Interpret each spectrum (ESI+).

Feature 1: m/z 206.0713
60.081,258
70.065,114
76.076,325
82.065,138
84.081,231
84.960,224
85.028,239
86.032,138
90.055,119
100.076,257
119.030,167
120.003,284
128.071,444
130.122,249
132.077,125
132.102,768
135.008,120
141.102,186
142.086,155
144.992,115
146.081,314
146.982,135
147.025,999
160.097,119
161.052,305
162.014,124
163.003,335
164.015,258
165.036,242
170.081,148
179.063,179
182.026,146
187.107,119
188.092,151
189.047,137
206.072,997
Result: By mass alone: 146.081 C6H12NO3+, 141.102 C7H13N2O+, 132.102 C6H14NO2+, 128.071 C6H10NO2+, 60.081 C3H10N+. No confident formula. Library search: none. Elutes at 16 s.

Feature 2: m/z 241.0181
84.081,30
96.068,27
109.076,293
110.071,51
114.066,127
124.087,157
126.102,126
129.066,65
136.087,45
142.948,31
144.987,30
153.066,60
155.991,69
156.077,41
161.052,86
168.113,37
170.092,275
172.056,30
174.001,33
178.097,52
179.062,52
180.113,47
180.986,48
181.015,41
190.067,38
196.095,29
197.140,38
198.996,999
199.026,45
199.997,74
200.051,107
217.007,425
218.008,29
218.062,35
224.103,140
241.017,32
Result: No confident formula. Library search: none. Elutes at 18 s.

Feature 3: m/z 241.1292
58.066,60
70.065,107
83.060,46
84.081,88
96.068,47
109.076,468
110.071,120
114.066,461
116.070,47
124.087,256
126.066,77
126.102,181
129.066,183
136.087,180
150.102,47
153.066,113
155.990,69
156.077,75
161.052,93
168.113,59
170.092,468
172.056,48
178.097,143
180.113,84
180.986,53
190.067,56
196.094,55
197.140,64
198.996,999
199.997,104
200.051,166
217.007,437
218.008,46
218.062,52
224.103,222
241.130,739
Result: Losses from the precursor: NH3 to 224.103. Fragments: 170.092 C7H12N3O2+, 124.087 C6H10N3+, 114.066 C4H8N3O+, 109.076 C6H9N2+. [M+H]+ of C10H16N4O3; best candidate, uncertain: Anserine, Cn1cncc1CC(NC(=O)CCN)C(=O)O. (p = 0.55). Elutes at 19 s.
Structure candidates for C10H16N4O3 [M+H]+, most likely first: 0.55 Anserine, Cn1cncc1CC(NC(=O)CCN)C(=O)O; 0.07 Balenine, Cn1cnc(CC(NC(=O)CCN)C(=O)O)c1; 0.38 something else

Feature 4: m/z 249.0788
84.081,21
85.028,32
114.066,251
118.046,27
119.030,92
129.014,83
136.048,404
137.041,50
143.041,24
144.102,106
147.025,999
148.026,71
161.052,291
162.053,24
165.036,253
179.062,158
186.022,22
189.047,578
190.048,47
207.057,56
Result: No confident formula. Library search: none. Elutes at 19 s.

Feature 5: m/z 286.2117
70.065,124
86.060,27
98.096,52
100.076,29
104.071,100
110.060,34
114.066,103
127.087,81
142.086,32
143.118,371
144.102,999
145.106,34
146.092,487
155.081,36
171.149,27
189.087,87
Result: Formula candidates: C14H28N3O3+ 0.70. If right, neutral C14H27N3O3, [M+H]+. If C14H28N3O3+: main product ions: 146.092 C5H12N3O2+, 144.102 C7H14NO2+, 143.118 C7H15N2O+. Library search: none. Elutes at 20 s.

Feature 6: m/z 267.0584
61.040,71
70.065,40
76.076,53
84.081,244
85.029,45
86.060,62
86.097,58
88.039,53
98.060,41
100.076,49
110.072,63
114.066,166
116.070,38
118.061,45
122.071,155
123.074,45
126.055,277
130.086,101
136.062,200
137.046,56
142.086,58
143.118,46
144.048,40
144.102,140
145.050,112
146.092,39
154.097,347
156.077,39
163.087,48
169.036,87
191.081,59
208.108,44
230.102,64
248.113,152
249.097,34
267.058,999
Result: By mass alone: 136.062 C5H6N5+, 126.055 C6H8NO2+, 114.066 C4H8N3O+, 86.060 C4H8NO+, 84.081 C5H10N+. No confident formula. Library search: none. Elutes at 20 s.

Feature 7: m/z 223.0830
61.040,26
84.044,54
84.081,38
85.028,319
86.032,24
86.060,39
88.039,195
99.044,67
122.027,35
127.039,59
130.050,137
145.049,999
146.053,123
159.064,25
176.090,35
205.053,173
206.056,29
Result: By mass alone: 130.050 C5H8NO3+, 99.044 C5H7O2+, 88.039 C3H6NO2+, 85.028 C4H5O2+, 84.044 C4H6NO+. No confident formula. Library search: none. Elutes at 25 s.

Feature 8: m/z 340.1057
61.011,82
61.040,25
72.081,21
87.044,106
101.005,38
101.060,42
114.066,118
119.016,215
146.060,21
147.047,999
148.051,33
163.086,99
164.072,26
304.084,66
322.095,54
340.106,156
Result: Peaks explained: 322.095 C12H20NO7S+, 304.084 C12H18NO6S+, 147.047 C6H11O2S+, 119.016 C4H7O2S+, 87.044 C4H7O2+, 61.011 C2H5S+. Best ion formula, uncertain: C12H22NO8S+. (p = 0.81). Elutes at 26 s.

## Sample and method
Source: Homo sapiens
Acquired on: Q Exactive
Material: urine
Method: C18 RP-UHPLC, positive mode, Q Exactive
Data set: IIN - Seed Urine Data
MassIVE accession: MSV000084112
